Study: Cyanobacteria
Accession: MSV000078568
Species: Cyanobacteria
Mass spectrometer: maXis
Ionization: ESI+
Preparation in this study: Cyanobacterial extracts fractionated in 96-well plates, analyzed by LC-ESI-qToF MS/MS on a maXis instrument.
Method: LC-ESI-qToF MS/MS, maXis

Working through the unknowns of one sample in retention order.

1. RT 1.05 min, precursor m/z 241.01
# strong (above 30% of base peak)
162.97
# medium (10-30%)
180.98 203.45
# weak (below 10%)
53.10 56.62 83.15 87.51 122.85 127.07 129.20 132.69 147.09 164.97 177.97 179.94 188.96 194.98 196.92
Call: Best ion formula, uncertain: C8H11Cl2O4+. This scan alone may not settle the call.

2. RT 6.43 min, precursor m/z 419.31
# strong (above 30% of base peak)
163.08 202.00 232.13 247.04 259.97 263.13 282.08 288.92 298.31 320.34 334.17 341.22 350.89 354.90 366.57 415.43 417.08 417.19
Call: Best ion formula, uncertain: C24H44NaO4+. This ion alone may not settle the call.

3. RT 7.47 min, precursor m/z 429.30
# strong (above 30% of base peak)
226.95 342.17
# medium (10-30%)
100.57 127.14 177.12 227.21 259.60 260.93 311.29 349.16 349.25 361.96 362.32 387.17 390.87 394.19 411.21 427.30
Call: Best ion formula, uncertain: C22H41N2O6+. This spectrum alone may not be enough to confirm it.

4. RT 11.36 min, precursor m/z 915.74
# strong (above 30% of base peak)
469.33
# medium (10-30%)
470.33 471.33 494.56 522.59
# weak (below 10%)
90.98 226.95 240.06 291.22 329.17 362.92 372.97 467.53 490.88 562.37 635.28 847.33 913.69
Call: Best ion formula, uncertain: C58H100NaO6+. This scan alone may not settle the call.
Ranked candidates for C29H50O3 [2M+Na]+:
  Tocopherylquinone, CC1=C(C)C(=O)C(CCC(C)(O)CCCC(C)CCCC(C)CCCC(C)C)=C(C)C1=O: 0.30
  other: 0.70

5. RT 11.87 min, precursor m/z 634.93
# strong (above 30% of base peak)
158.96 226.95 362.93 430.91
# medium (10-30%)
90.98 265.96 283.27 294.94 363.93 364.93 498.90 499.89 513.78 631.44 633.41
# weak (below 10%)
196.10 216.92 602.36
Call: Likely inorganic or metal-containing ion. This scan alone may not settle the call.

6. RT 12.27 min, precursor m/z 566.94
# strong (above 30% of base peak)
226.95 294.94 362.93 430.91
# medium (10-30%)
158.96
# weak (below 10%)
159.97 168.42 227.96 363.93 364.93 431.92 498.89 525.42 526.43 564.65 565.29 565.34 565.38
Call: Likely inorganic or metal-containing ion. This scan alone may not settle the call.
